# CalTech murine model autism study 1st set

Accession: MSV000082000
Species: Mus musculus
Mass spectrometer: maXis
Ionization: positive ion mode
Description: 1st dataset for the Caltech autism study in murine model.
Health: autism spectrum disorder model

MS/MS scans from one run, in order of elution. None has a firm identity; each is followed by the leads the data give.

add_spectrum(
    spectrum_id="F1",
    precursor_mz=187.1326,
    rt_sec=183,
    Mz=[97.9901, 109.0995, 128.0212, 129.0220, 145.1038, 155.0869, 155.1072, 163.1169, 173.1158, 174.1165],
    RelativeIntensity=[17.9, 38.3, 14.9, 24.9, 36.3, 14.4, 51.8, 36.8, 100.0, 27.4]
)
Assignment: Ion C10H19O3+, likely [M+H]+ of C10H18O3; structure open. Some main peaks are unassigned, so the spectrum may be mixed.

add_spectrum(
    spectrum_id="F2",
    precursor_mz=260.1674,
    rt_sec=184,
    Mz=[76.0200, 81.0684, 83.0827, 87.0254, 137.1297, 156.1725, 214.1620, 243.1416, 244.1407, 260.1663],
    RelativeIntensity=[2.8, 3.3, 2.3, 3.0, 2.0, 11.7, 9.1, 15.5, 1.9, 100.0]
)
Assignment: Mass differences fit NH3 to 243.1416, CH2O2 to 214.1620.

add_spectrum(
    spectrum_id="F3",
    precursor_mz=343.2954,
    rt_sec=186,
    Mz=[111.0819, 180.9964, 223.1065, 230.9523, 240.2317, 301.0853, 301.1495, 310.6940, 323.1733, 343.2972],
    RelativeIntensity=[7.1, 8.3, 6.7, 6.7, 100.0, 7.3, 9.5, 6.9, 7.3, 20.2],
    label=["", "", "", "", "C15H30NO+ (loss of C4H9NO2)", "", "", "", "", "C19H39N2O3+ (precursor)"]
)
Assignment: Tentative composition C19H39N2O3+. Class: Carboxylic acids and derivatives. Estimated probability 0.89.

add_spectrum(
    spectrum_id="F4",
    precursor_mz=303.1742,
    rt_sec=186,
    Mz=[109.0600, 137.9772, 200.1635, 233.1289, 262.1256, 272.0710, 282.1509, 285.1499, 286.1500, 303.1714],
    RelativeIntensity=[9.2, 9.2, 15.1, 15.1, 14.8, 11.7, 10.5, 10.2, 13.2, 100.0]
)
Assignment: Unknown.

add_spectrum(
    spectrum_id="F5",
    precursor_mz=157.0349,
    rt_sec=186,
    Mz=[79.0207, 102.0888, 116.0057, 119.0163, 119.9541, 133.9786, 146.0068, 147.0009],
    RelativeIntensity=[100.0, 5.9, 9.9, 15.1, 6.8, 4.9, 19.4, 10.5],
    label=["C2H7OS+ (loss of C2H6OS)", "", "", "", "", "", "", ""]
)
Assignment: Tentative composition C4H13O2S2+. Estimated probability 0.89.

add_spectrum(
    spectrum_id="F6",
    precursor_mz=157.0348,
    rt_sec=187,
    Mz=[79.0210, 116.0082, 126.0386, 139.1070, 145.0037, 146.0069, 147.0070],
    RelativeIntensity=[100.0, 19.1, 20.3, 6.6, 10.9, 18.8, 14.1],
    label=["C2H7OS+ (loss of C2H6OS)", "", "", "", "", "", ""]
)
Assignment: Tentative composition C4H13O2S2+. Estimated probability 0.89.

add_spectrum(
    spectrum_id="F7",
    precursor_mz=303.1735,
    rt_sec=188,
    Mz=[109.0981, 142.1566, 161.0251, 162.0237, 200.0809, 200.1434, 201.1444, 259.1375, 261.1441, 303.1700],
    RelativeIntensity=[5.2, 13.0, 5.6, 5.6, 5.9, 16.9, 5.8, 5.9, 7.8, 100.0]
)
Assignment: No annotation.

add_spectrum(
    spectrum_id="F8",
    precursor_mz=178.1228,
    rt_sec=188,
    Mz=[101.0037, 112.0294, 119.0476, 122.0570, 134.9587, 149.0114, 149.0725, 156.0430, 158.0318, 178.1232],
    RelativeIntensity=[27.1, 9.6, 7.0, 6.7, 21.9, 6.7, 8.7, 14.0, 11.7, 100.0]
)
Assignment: Ion formula C11H16NO+; adduct and structure open. A better scan would help confirm this.

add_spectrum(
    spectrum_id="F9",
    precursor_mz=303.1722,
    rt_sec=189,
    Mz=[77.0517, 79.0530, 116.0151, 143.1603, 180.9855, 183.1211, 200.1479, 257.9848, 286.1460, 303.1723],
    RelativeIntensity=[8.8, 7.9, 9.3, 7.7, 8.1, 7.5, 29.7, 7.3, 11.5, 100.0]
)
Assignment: Mass differences fit NH3 to 286.1460.

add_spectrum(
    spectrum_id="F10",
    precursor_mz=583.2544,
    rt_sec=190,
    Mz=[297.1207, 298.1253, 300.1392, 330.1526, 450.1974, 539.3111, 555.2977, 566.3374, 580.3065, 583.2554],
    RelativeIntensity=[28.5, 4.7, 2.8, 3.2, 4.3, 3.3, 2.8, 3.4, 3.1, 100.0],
    label=["C17H17N2O3+", "", "", "C13H22N4O6+•", "", "", "", "", "", "C33H35N4O6+ (precursor)"]
)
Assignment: Tentative composition C33H35N4O6+. Estimated probability 0.59.

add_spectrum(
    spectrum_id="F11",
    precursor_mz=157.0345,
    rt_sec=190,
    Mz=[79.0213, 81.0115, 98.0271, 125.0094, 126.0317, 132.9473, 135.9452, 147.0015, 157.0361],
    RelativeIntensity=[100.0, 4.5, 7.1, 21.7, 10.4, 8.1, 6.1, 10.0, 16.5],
    label=["C2H7OS+ (loss of C2H6OS)", "", "", "C3H9OS2+ (loss of CH4O)", "", "", "", "", "C4H13O2S2+ (precursor)"]
)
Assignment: Tentative composition C4H13O2S2+. A better scan would help confirm this. Estimated probability 0.87.

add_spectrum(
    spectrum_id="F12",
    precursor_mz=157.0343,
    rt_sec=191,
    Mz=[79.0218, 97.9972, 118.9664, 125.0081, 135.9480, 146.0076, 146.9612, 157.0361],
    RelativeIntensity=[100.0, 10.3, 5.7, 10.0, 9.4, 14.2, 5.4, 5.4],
    label=["C2H7OS+ (loss of C2H6OS)", "", "", "C3H9OS2+ (loss of CH4O)", "", "", "", "C4H13O2S2+ (precursor)"]
)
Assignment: Tentative composition C4H13O2S2+. A better scan would help confirm this. Estimated probability 0.87.

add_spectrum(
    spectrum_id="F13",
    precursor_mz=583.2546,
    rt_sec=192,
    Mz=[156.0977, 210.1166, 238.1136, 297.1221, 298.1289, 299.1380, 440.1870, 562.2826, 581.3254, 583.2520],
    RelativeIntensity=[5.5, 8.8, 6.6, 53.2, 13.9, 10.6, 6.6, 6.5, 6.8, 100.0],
    label=["", "", "", "C17H17N2O3+", "C14H20NO6+", "C17H19N2O3+", "C31H24N2O+•", "", "", "C33H35N4O6+ (precursor)"]
)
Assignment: Ion C33H35N4O6+, likely [M+H]+ of C33H34N4O6; structure open. Estimated probability 0.78.

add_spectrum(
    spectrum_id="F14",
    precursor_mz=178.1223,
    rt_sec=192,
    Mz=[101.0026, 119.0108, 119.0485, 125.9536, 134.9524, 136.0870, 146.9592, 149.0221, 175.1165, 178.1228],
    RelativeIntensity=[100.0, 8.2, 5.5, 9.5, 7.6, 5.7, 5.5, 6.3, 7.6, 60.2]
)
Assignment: Tentative composition C11H16NO+. A better scan would help confirm this. Some main peaks are unassigned, so the spectrum may be mixed.

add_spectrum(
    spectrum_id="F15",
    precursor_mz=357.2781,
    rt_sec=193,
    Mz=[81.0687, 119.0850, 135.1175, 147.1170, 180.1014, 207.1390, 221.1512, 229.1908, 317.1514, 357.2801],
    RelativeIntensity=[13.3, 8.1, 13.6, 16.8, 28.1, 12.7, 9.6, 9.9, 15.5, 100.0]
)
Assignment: Tentative composition C24H37O2+.

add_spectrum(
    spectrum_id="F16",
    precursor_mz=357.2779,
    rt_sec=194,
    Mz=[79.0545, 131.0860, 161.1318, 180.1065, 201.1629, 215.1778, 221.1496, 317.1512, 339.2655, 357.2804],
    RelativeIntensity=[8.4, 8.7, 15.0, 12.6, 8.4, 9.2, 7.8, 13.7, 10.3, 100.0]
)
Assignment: Mass differences fit H2O to 339.2655. Fragments with one fitting formula: 161.1318 C12H17+, 131.0860 C10H11+, 79.0545 C6H7+.

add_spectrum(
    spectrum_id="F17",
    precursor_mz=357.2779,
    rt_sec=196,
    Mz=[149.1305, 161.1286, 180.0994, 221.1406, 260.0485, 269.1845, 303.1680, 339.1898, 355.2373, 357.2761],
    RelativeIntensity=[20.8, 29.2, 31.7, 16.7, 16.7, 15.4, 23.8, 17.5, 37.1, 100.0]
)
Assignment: Tentative composition C24H37O2+. A better scan would help confirm this. Some main peaks are unassigned, so the spectrum may be mixed.

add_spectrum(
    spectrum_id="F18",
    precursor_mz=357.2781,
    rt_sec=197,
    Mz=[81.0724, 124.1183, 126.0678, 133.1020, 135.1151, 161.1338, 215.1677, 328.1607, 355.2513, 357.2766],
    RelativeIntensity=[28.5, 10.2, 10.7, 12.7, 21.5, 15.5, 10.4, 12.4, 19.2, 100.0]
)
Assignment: Tentative composition C24H37O2+.

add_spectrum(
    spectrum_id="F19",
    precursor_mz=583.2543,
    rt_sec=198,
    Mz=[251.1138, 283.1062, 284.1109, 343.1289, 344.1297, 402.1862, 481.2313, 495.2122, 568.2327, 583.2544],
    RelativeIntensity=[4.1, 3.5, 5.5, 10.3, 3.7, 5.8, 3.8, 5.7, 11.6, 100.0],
    label=["C11H15N4O3+", "C16H15N2O3+", "C13H18NO6+", "C18H19N2O5+", "", "C29H24NO+ (loss of C4H11N3O5)", "", "", "C32H32N4O6+•", "C33H35N4O6+ (precursor)"]
)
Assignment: Ion C33H35N4O6+, likely [M+H]+ of C33H34N4O6; structure open. A better scan would help confirm this. Estimated probability 0.71.

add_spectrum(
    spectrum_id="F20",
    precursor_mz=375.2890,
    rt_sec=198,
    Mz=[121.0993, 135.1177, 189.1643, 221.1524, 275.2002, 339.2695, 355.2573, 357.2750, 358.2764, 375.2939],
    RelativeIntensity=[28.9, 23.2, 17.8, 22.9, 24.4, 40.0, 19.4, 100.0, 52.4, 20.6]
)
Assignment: Ion formula C24H39O3+; adduct and structure open.

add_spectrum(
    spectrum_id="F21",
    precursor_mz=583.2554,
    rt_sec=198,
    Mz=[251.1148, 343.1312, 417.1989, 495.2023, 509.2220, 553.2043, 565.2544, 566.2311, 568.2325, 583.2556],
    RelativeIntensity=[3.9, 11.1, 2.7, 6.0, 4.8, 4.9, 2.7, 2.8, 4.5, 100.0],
    label=["C13H17NO4+•", "C23H19O3+", "C22H29N2O6+ (loss of C11H6N2)", "C29H27N4O4+ (loss of C4H8O2)", "", "C31H29N4O6+ (loss of C2H6)", "", "", "C32H32N4O6+•", "C33H35N4O6+ (precursor)"]
)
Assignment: Tentative composition C33H35N4O6+. A better scan would help confirm this. Estimated probability 0.80.

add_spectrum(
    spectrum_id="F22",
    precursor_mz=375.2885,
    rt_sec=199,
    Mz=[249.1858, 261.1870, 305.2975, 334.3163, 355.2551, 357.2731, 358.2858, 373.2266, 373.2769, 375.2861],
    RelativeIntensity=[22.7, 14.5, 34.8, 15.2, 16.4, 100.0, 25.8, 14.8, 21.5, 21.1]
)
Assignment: Ion formula C24H39O3+; adduct and structure open. Some main peaks are unassigned, so the spectrum may be mixed.

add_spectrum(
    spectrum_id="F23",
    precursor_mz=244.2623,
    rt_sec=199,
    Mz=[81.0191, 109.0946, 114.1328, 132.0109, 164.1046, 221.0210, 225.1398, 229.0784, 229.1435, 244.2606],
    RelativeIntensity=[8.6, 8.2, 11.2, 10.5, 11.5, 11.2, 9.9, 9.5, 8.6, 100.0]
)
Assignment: Tentative composition C15H34NO+. A better scan would help confirm this.

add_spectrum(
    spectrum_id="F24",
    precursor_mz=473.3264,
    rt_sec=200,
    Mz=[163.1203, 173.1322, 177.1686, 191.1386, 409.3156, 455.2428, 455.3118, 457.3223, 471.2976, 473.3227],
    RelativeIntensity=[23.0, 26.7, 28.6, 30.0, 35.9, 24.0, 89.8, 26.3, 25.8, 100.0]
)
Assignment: Tentative composition C29H45O5+. Some main peaks are unassigned, so the spectrum may be mixed.

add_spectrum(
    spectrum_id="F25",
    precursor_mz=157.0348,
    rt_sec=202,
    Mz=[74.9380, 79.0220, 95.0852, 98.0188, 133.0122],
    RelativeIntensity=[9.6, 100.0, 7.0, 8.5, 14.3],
    label=["", "C2H7OS+ (loss of C2H6OS)", "", "", ""]
)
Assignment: Tentative composition C4H13O2S2+. Estimated probability 0.77.

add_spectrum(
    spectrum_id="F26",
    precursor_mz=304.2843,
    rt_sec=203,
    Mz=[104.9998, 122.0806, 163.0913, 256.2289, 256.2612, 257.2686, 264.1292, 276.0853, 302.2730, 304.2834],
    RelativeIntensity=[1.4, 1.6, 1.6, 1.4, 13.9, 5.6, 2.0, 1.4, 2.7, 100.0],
    label=["", "C4H12NO3+ (loss of C13H26)", "", "", "C16H34NO+ (loss of CH4O2)", "", "", "", "", "C17H38NO3+ (precursor)"]
)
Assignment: Tentative composition C17H38NO3+. Estimated probability 0.83.

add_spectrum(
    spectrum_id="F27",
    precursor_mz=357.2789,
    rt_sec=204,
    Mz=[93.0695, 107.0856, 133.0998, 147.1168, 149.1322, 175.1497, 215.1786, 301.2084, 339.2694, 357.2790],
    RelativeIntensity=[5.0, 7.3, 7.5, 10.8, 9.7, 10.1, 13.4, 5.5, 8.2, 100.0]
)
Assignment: Tentative composition C24H37O2+.

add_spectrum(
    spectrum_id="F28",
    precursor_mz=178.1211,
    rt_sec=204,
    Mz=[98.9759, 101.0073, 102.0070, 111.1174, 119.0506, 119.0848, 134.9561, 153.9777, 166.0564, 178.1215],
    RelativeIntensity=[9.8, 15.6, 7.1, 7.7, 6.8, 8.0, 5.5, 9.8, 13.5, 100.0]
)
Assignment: Ion formula C11H16NO+; adduct and structure open. A better scan would help confirm this.

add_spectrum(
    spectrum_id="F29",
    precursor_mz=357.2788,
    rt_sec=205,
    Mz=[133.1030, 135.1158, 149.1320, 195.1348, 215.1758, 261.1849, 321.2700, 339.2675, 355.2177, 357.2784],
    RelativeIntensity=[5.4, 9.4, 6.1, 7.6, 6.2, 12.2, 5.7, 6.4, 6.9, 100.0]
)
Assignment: Tentative composition C24H37O2+.

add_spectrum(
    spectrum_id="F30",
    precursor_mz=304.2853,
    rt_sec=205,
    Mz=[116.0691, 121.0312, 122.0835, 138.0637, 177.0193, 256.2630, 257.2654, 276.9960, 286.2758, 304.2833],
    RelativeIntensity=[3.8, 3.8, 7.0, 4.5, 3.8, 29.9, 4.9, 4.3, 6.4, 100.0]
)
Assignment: Tentative composition C17H38NO3+.

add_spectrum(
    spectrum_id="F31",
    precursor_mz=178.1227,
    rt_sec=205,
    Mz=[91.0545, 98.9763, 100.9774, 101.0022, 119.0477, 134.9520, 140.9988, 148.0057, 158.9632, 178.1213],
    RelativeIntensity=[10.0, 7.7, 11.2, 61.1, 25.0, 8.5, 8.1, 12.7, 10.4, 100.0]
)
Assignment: Ion formula C11H16NO+; adduct and structure open. A better scan would help confirm this.

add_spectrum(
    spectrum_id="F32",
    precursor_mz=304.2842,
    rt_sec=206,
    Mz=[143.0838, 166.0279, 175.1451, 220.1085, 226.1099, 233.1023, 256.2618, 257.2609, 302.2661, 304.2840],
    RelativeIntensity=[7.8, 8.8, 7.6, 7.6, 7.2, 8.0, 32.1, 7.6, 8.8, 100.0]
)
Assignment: Tentative composition C17H38NO3+.

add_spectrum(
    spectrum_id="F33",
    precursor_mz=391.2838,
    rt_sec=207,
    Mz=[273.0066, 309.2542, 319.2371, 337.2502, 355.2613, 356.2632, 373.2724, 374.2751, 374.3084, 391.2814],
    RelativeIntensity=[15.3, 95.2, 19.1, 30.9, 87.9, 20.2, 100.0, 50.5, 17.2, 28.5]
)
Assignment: Ion formula C24H39O4+; adduct and structure open. A better scan would help confirm this. Some main peaks are unassigned, so the spectrum may be mixed.

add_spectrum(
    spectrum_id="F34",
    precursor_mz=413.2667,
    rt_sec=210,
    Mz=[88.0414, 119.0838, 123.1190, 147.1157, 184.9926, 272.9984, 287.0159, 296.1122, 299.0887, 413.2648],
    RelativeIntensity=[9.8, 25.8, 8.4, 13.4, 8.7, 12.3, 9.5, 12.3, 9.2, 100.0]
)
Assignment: Fragments with one fitting formula: 147.1157 C11H15+.
